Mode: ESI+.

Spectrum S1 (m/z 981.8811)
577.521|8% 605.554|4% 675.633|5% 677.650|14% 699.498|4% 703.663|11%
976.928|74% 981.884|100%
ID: Tentative composition C62H118NaO6+. This ion alone may not settle the call. tR 11.7 min.

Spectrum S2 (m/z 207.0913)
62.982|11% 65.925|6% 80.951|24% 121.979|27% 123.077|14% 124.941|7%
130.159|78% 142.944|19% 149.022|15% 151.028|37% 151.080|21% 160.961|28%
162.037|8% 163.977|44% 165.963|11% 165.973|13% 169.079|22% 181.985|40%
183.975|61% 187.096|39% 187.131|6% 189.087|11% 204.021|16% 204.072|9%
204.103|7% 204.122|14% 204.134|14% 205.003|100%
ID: Mass differences fit C4H8 to 151.028. tR 11.7 min.

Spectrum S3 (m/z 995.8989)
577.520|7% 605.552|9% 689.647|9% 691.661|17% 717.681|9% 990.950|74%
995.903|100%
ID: Ion formula C63H120NaO6+; adduct and structure open. This ion alone may not settle the call. tR 11.8 min.

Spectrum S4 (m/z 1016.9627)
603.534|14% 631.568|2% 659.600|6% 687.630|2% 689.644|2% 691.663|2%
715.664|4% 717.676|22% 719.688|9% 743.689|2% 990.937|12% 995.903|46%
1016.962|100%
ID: Ion formula C65H126NO6+; adduct and structure open. tR 11.8 min.
Annotated peaks: 603.534 C39H71O4+; 631.568 C41H75O4+; 659.600 C43H79O4+; 689.644 C45H85O4+; 715.664 C47H87O4+; 717.676 C47H89O4+; 719.688 C47H91O4+; 990.937 C63H124NO6+ loss of C2H2; 1016.962 precursor

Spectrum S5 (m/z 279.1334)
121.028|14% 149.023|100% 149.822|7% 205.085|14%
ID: Formula candidates: C14H19N2O4+ 0.17. tR 12.0 min.

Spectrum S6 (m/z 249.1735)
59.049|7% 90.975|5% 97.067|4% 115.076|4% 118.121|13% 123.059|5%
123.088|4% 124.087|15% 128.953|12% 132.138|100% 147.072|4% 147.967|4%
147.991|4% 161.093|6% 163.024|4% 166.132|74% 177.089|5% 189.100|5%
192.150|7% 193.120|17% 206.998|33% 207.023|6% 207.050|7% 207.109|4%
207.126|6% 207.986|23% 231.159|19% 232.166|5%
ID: Fragments with one fitting formula: 132.138 C7H18NO+, 59.049 C3H7O+. tR 12.3 min.

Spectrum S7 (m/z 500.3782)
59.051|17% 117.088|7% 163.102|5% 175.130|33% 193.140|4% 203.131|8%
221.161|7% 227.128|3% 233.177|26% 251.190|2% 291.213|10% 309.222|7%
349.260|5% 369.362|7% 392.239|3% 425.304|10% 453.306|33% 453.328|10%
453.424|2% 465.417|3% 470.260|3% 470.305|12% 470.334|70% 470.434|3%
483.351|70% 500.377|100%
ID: Mass differences fit NH3 to 483.351. tR 13.4 min.

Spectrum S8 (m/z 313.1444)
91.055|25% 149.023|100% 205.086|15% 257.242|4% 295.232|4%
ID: Likely Benzyl butyl phthalate, CCCCOC(=O)c1ccccc1C(=O)OCc1ccccc1 or a close isomer (C19H20O4, [M+H]+). Likely class: Benzene and substituted derivatives. tR 15.0 min.
Possible structures for C19H20O4 [M+H]+ (probability): Benzyl butyl phthalate, CCCCOC(=O)c1ccccc1C(=O)OCc1ccccc1: 0.44; something else: 0.56
Annotated peaks: 91.055 C7H7+; 149.023 C8H5O3+ loss of C11H16O; 205.086 C12H13O3+ loss of C7H8O

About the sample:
Method: QTOF positive mode
Run type: pooled QC
Dataset: Metabolomics Workbench ST000681 - GNPS - Retinal tissue knockout to study efflux of cholesterol (AGCA1/G1 double KO - TY and LysM cre)
MassIVE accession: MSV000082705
